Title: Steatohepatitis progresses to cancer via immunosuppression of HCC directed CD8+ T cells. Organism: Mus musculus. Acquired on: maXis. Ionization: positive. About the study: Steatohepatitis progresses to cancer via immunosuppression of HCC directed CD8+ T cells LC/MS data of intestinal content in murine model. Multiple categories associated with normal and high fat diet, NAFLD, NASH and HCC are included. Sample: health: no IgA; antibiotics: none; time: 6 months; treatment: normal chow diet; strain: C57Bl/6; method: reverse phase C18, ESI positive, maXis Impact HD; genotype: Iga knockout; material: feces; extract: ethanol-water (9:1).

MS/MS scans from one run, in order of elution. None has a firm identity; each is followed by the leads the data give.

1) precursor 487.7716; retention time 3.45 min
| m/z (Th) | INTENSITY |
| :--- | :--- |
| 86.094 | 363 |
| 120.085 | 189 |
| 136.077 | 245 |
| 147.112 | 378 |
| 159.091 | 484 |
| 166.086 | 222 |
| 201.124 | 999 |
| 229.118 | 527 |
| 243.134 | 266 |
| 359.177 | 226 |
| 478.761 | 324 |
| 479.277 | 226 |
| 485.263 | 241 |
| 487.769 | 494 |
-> Small ions: 159.091 C10H11N2+, 147.112 C6H15N2O2+, 136.077 C8H10NO+. Often a marker: 159.091 (tryptophan immonium), 136.077 (tyrosine immonium); isomers are possible.

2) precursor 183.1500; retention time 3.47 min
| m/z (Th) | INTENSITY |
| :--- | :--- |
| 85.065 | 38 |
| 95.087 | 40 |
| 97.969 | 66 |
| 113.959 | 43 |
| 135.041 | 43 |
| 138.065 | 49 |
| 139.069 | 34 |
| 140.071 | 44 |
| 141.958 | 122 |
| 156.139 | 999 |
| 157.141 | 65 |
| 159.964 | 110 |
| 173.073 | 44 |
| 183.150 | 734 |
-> Ion C10H19N2O+, likely [M+H]+ of C10H18N2O; structure open. Confidence 0.89.
Assigned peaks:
m/z 156.139 C9H18NO+ (HCN lost)
m/z 183.150 C10H19N2O+ precursor

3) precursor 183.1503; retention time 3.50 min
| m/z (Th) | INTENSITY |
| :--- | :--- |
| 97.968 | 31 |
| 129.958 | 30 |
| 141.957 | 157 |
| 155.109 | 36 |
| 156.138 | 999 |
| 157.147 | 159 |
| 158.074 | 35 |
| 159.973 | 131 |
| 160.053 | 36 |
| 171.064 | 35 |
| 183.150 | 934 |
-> Ion C10H19N2O+, likely [M+H]+ of C10H18N2O; structure open. This scan alone may not settle the call. Confidence 0.86.
Assigned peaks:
m/z 156.138 C9H18NO+ (HCN lost)
m/z 183.150 C10H19N2O+ precursor

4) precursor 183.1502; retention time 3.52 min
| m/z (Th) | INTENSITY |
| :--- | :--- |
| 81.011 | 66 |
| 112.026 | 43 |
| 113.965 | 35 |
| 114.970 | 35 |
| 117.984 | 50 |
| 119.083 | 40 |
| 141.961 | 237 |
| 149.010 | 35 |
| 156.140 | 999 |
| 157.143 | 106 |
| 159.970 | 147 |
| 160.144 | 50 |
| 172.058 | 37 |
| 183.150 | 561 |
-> The ion is C10H19N2O+. This scan alone may not settle the call. Much of the strong signal is not assigned to this ion.

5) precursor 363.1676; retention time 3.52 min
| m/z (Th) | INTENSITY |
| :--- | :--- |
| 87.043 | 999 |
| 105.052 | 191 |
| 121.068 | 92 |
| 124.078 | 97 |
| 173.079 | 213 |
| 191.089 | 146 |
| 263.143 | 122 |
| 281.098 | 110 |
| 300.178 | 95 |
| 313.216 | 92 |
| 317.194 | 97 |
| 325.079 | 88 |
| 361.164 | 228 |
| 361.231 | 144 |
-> Ion formula probably C16H27O9+. This scan alone may not settle the call. Much of the strong signal is not assigned to this ion.

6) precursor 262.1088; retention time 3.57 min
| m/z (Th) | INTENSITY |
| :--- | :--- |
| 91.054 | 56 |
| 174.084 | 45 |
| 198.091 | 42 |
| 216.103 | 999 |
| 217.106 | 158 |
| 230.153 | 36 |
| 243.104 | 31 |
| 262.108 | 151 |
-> Ion formula probably C14H16NO4+. This scan alone may not settle the call. Confidence 0.85.
Assigned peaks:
m/z 91.054 C7H7+
m/z 198.091 C13H12NO+ (CH2O2 + H2O lost)
m/z 216.103 C13H14NO2+ (CH2O2 lost)
m/z 262.108 C14H16NO4+ precursor

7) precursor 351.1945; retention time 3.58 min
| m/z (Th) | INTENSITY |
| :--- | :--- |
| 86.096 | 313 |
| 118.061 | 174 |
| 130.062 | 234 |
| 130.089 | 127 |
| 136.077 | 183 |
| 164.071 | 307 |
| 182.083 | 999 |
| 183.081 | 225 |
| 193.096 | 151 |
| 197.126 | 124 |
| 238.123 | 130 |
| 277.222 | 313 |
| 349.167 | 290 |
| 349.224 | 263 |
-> Ion formula probably C18H27N2O5+. This scan alone may not settle the call.

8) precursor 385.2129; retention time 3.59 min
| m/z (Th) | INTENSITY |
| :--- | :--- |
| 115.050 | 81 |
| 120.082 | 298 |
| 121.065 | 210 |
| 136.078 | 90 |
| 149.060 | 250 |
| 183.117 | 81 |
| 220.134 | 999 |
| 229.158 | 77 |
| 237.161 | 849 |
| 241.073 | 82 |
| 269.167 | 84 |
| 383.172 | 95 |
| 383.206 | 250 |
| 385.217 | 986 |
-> Small ions: 115.050 C4H7N2O2+.

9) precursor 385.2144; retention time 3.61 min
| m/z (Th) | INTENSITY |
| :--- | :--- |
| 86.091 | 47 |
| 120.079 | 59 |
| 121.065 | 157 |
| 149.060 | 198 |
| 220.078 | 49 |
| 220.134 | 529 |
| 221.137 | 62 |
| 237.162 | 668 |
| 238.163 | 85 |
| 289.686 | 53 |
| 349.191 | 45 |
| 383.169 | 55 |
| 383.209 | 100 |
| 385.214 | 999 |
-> The ion is C22H29N2O4+. This scan alone may not settle the call. Confidence 0.90.
Assigned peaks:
m/z 121.065 C8H9O+
m/z 149.060 C9H9O2+
m/z 220.134 C13H18NO2+
m/z 349.191 C22H25N2O2+ (2 H2O lost)
m/z 385.214 C22H29N2O4+ precursor

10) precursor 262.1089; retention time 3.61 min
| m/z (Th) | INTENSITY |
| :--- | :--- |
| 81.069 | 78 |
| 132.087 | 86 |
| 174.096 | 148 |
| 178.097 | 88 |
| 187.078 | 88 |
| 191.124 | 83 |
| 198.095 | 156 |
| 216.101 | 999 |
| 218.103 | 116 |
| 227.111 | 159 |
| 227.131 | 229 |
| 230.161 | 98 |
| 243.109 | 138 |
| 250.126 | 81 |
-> Ion formula probably C14H16NO4+. Confidence 0.59.
Assigned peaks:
m/z 216.101 C13H14NO2+ (CH2O2 lost)

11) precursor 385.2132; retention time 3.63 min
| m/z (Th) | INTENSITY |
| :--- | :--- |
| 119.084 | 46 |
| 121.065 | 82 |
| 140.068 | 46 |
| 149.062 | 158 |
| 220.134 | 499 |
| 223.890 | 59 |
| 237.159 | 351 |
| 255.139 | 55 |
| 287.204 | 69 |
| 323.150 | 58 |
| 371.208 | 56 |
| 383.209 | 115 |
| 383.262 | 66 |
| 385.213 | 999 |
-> The ion is C22H29N2O4+.

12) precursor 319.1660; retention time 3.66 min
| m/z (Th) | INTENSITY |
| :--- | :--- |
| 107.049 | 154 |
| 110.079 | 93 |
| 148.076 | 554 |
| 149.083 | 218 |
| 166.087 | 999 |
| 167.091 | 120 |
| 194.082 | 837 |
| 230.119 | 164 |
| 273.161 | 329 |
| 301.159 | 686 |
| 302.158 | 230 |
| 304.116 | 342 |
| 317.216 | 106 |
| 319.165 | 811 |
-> Ion C17H23N2O4+, likely [M+H]+ of C17H22N2O4; structure open. Confidence 0.89.
Assigned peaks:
m/z 107.049 C7H7O+
m/z 148.076 C9H10NO+
m/z 149.083 C9H11NO+•
m/z 166.087 C9H12NO2+
m/z 194.082 C10H12NO3+
m/z 230.119 C14H16NO2+ (C3H7NO2 lost)
m/z 273.161 C16H21N2O2+ (CH2O2 lost)
m/z 319.165 C17H23N2O4+ precursor

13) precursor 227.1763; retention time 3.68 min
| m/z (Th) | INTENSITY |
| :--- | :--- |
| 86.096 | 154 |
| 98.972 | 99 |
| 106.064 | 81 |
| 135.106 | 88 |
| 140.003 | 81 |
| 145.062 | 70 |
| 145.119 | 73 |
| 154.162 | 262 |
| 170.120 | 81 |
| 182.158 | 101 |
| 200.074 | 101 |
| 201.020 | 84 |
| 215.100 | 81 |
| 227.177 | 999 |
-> Ion formula probably C12H23N2O2+.

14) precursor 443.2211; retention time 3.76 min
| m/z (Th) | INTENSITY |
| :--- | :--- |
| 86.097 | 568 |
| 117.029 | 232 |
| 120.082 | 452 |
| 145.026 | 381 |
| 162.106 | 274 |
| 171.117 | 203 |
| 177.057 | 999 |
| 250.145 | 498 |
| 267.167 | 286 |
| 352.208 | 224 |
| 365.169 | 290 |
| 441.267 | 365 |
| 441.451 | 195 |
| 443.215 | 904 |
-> Small ions: 171.117 C13H15+, 86.097 C5H12N+. Often a marker: 86.097 (leucine or isoleucine immonium); isomers are possible.

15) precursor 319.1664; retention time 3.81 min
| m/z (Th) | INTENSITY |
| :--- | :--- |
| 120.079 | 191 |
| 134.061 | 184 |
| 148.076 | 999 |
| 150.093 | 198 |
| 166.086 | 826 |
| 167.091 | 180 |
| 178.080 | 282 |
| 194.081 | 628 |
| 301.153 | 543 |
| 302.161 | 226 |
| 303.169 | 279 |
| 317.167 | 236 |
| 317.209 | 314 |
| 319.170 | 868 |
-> Ranked ion formulas (unconfirmed): C17H23N2O4+ (34% of fragment height). If right, neutral C17H22N2O4, [M+H]+. If C17H23N2O4+: peaks explained: 194.081 C10H12NO3+, 166.086 C9H12NO2+, 150.093 C9H12NO+, 148.076 C9H10NO+, 134.061 C8H8NO+.

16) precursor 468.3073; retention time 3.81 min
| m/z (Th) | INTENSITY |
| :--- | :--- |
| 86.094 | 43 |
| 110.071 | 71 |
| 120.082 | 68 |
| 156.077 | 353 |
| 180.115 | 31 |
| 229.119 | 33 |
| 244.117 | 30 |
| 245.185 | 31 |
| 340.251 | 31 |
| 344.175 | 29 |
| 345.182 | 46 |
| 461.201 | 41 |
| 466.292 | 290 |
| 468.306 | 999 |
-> Ion formula probably C24H42N3O6+.

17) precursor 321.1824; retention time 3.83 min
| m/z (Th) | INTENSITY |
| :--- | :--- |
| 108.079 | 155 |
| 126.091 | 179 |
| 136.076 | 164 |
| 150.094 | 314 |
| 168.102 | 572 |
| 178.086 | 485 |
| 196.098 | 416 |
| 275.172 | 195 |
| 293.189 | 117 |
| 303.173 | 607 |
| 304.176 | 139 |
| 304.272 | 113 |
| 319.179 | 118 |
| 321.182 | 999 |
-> The ion is C17H25N2O4+. This scan alone may not settle the call.

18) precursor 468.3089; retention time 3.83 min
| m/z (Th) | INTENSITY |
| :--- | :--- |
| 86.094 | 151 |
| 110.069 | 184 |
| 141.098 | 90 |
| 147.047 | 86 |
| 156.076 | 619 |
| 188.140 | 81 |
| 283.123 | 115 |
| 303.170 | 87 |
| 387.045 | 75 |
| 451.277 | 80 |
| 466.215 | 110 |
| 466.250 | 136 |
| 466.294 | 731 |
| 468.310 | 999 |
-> Ion formula probably C24H42N3O6+.

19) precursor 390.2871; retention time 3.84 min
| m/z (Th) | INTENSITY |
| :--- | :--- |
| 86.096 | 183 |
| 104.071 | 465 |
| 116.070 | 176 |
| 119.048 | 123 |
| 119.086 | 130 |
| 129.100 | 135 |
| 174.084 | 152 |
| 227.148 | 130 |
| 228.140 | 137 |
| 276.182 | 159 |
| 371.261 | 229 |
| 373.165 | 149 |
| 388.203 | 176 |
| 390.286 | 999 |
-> Small ions: 119.086 C9H11+, 116.070 C5H10NO2+, 104.071 C4H10NO2+, 86.096 C5H12N+. Often a marker: 86.096 (leucine or isoleucine immonium); isomers are possible.

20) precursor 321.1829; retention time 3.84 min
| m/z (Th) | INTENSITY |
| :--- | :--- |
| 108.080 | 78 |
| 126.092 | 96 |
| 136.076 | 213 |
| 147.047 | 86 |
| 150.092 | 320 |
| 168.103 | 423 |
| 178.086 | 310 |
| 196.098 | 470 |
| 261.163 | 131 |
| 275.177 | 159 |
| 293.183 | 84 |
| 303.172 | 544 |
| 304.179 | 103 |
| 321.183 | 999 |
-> Ion C17H25N2O4+, likely [M+H]+ of C17H24N2O4; structure open. Confidence 0.90.
Assigned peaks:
m/z 126.092 C7H12NO+
m/z 136.076 C8H10NO+
m/z 150.092 C9H12NO+
m/z 178.086 C10H12NO2+
m/z 196.098 C10H14NO3+
m/z 275.177 C16H23N2O2+ (CH2O2 lost)
m/z 303.172 C17H23N2O3+ (H2O lost)
m/z 304.179 C17H24N2O3+•
m/z 321.183 C17H25N2O4+ precursor

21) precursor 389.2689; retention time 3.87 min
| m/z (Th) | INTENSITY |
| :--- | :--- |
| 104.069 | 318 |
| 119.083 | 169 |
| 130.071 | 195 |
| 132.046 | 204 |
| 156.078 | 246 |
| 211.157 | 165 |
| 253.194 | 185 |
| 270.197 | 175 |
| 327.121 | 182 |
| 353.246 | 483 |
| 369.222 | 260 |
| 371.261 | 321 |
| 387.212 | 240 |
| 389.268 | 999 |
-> Neutral losses: 2 H2O to 353.246.

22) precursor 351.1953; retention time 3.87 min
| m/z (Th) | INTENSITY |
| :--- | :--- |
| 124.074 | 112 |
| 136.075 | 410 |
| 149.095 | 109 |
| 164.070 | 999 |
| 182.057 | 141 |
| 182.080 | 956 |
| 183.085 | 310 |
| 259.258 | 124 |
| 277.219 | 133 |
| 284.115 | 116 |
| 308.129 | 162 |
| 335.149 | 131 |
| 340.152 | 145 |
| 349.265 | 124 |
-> Unassigned.

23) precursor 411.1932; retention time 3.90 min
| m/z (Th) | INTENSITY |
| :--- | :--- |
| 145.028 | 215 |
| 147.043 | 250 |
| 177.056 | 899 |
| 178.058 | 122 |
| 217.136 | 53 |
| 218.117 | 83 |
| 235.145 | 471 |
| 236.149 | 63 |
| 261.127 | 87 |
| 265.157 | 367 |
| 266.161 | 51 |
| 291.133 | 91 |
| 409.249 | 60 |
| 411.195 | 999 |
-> Tentatively COc1cc(C=CC(=O)NCCCCNC(=O)C=Cc2ccc(O)cc2)ccc1O (C23H26N2O5, [M+H]+). Class: Cinnamic acids and derivatives. Confidence 0.68.
Assigned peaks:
m/z 145.028 C9H5O2+
m/z 177.056 C10H9O3+
m/z 218.117 C13H16NO2+
m/z 235.145 C13H19N2O2+
m/z 261.127 C19H17O+
m/z 291.133 C15H19N2O4+
m/z 411.195 C23H27N2O5+ precursor
Possible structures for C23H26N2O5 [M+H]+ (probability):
COc1cc(C=CC(=O)NCCCCNC(=O)C=Cc2ccc(O)cc2)ccc1O 68%
Coumaroyl feruloylputrescine, COc1cc(C=CC(=O)N(CCCCN)C(=O)C=Cc2ccc(O)cc2)ccc1O 4%
not listed 28%

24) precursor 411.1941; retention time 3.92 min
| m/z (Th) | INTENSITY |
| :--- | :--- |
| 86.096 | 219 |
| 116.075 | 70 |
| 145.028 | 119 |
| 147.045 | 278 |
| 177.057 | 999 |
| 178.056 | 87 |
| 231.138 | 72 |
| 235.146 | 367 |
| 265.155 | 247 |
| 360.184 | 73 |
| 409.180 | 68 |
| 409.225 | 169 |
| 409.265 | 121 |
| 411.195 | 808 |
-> Ion formula probably C23H27N2O5+.

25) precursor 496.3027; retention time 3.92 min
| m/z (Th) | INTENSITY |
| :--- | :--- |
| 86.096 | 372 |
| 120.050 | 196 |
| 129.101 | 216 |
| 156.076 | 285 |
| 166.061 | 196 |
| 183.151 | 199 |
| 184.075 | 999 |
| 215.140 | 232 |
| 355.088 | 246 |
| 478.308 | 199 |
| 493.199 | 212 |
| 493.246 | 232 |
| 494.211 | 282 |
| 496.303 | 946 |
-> Ion formula probably C23H47NO8P+. This scan alone may not settle the call.

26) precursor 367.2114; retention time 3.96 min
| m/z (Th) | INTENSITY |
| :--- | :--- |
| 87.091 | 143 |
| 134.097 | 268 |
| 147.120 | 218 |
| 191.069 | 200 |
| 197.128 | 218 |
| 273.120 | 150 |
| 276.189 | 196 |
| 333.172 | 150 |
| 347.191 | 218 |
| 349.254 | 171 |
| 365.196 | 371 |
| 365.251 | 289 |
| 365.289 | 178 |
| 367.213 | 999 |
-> Ion formula probably C20H31O6+. This scan alone may not settle the call. Much of the strong signal is not assigned to this ion.

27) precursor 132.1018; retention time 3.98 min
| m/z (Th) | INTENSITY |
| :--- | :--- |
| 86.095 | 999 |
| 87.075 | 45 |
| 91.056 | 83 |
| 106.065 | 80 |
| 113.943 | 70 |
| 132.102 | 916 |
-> Ion formula probably C6H14NO2+.

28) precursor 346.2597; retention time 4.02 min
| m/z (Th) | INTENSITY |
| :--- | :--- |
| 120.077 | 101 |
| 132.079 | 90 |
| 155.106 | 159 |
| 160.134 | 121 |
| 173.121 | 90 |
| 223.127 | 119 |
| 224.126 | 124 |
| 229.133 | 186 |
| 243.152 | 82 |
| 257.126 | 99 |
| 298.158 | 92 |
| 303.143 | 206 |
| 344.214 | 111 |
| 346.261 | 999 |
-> Ion formula probably C18H36NO5+. This scan alone may not settle the call.

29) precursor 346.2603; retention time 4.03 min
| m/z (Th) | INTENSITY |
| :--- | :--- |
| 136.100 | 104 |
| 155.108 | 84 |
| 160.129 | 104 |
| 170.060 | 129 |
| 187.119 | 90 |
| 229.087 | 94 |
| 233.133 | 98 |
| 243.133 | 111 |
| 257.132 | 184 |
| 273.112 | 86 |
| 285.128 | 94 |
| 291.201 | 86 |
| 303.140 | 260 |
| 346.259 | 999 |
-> Ion formula probably C18H36NO5+. This scan alone may not settle the call.
